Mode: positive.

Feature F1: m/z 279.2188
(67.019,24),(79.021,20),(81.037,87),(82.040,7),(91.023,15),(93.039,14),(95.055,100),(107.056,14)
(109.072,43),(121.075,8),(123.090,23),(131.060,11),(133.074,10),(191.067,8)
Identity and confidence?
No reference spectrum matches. No confident formula. Elutes at 5.8 min.

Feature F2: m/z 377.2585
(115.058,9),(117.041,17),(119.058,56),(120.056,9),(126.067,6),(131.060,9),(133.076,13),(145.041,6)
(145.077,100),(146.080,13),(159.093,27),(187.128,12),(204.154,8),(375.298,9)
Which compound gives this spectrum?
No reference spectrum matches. No confident formula. Fragments with one fitting formula: 133.076 C8H9N2+, 131.060 C8H7N2+. Elutes at 5.8 min.

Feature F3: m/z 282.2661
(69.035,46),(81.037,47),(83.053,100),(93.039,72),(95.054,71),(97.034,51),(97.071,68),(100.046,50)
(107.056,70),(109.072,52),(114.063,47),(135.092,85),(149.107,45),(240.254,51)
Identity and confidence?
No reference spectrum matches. No confident formula. Elutes at 5.9 min.

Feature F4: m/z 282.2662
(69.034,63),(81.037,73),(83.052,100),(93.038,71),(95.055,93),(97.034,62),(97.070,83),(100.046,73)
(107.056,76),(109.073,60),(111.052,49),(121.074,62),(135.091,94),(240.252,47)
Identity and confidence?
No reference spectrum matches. No confident formula. Elutes at 6.0 min.

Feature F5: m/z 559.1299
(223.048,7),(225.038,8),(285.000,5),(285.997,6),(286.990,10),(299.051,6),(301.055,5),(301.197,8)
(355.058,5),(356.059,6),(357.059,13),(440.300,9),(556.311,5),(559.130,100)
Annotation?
Tentative composition C26H25ClN6NaO3S+. A better scan would help confirm this. Elutes at 6.2 min.
Possible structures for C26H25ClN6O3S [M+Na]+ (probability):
- N#CCCN(C1CCCC1)S(=O)(=O)c1ccc(Nc2ncc3c(n2)-c2ccc(Cl)cc2NC(=O)C3)cc1 (0.08)
- [C-]#[N+]CCN(C1CCCC1)S(=O)(=O)c1ccc(Nc2ncc3c(n2)-c2ccc(Cl)cc2NC(=O)C3)cc1 (0.03)
- something else (0.89)

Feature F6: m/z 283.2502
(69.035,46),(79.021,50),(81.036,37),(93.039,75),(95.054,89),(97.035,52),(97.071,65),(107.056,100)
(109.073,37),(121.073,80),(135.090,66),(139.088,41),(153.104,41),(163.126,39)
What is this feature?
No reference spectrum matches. No confident formula. Elutes at 6.3 min.

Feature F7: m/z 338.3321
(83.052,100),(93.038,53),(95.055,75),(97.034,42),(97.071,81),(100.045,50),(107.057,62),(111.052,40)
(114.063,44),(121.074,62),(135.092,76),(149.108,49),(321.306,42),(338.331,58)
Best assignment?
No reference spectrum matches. No confident formula. Mass differences fit NH3 to 321.306. Fragments with one fitting formula: 135.092 C8H11N2+. Elutes at 6.8 min.

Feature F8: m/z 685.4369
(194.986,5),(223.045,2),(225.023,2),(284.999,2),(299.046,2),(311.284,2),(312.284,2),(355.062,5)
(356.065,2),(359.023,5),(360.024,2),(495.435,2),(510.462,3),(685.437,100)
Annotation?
The ion is C42H63NaO4P+. This ion alone may not settle the call. Elutes at 6.9 min.

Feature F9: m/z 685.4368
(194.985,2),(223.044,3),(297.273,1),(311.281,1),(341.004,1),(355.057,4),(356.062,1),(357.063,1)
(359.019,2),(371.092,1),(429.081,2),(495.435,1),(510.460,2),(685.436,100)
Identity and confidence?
The ion is C42H63NaO4P+. This ion alone may not settle the call. Elutes at 6.9 min.

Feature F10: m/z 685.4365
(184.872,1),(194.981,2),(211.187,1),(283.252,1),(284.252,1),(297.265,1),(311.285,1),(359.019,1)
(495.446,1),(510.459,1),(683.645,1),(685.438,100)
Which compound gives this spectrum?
The ion is C42H63NaO4P+. This ion alone may not settle the call. Elutes at 7.0 min.

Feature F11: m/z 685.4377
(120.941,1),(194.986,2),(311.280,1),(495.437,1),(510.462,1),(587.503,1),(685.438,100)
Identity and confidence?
The ion is C42H63NaO4P+. This ion alone may not settle the call. Elutes at 7.0 min.

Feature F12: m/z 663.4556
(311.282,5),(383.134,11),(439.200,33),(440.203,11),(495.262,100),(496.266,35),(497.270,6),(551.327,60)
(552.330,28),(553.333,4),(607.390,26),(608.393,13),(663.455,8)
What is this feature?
The ion is C42H64O4P+. A better scan would help confirm this. Elutes at 7.0 min.

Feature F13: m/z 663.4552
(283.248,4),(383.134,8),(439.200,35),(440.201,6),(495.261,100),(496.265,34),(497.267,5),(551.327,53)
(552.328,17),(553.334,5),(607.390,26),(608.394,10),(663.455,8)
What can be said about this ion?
The ion is C42H64O4P+. A better scan would help confirm this. Elutes at 7.1 min.

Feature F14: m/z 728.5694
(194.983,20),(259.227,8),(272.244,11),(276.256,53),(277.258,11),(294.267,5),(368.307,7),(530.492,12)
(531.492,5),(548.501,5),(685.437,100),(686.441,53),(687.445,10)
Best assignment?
Peaks explained: 530.492 C35H64NO2+, 259.227 C15H31O3+. Tentative composition C41H78NO9+. Some main peaks are unassigned, so the spectrum may be mixed. Elutes at 7.1 min.

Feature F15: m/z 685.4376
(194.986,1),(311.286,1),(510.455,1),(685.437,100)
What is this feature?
Tentative composition C37H67O7P2+. A better scan would help confirm this. Elutes at 7.1 min.

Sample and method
Organism listed for the study: Skin microbe isolates
Instrument: impact HD
This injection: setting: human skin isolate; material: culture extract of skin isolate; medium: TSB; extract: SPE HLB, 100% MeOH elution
Project: Human Skin Microbiome Isolates
Keywords: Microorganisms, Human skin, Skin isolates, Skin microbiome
